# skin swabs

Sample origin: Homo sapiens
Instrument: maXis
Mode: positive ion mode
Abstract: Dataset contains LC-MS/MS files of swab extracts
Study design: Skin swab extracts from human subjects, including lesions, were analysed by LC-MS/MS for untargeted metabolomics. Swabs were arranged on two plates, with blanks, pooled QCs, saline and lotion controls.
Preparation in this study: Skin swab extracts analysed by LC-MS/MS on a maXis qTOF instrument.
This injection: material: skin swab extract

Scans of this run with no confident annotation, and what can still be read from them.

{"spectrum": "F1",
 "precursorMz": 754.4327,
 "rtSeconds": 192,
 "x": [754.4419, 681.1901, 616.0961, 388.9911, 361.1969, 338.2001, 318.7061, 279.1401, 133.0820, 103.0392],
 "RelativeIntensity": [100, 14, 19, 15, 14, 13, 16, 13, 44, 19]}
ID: Unknown.

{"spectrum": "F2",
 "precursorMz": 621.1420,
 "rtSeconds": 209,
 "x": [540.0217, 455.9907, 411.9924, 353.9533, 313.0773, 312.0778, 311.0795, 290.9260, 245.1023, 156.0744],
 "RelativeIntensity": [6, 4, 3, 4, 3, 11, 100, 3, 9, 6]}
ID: Tentative composition C26H30NaO16+.
Fragment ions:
  245.1023 = C11H17O6+

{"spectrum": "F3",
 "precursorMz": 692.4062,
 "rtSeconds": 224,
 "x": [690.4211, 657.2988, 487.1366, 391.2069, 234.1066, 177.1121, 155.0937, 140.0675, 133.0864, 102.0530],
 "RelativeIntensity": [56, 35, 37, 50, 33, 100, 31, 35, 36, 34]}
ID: By mass alone: 102.0530 C4H8NO2+.

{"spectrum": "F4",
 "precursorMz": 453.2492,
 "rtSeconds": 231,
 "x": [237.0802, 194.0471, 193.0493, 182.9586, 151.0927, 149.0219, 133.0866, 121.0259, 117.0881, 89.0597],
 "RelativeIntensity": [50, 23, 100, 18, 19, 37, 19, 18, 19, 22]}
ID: By mass alone: 89.0597 C4H9O2+. Commonly read as 89.0597 (polyethylene glycol unit), though other structures fit.

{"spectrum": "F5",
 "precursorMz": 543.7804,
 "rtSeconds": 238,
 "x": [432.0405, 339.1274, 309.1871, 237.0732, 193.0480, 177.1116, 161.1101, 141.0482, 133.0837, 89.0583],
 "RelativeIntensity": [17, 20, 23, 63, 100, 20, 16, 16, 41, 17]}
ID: By mass alone: 89.0583 C4H9O2+. Commonly read as 89.0583 (polyethylene glycol unit), though other structures fit.

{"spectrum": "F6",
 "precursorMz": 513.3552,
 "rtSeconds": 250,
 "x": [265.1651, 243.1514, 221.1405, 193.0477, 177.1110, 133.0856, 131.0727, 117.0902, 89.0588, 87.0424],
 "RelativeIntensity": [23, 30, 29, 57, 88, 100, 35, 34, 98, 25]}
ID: By mass alone: 89.0588 C4H9O2+, 87.0424 C4H7O2+. Commonly read as 89.0588 (polyethylene glycol unit), though other structures fit.

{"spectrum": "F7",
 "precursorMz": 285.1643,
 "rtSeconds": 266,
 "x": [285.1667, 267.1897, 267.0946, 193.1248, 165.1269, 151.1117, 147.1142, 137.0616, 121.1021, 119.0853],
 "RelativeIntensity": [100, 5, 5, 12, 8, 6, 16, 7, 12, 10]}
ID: By mass alone: 121.1021 C9H13+. Tentative formulas, best first: C14H25N2O2S+, score 0.15.

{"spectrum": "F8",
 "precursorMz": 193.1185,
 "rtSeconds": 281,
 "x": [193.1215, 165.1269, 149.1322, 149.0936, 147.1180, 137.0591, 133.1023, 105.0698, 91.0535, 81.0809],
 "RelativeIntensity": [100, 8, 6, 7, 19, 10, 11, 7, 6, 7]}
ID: Unassigned.

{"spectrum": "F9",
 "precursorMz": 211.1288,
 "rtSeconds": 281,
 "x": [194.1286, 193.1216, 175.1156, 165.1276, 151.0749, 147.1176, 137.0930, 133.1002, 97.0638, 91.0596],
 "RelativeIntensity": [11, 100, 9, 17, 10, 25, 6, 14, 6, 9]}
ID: No confident match or formula.

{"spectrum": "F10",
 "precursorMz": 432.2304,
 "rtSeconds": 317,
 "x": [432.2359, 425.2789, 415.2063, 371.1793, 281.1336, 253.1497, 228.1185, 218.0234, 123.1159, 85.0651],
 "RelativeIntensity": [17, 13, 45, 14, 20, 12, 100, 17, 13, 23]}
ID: Precursor loses NH3 to 415.2063. Tentative formulas, best first: C23H34N3O3S+, score 0.37; C19H34N3O8+, score 0.15.

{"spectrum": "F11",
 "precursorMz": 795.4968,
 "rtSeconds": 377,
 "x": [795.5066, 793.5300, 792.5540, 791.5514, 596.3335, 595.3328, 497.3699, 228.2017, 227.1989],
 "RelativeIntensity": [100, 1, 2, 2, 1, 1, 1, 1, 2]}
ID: Tentative composition C38H76NaO15+. This ion alone may not settle the call.

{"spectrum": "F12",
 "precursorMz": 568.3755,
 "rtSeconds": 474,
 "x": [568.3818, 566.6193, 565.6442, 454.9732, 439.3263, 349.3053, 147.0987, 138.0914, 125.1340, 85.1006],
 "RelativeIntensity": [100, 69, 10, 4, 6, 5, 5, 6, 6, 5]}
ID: By mass alone: 125.1340 C9H17+, 85.1006 C6H13+.

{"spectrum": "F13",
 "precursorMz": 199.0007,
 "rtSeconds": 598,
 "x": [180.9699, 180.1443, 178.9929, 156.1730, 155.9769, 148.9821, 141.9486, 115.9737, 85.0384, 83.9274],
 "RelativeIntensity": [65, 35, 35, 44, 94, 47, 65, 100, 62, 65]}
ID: Precursor loses HF to 178.9929.
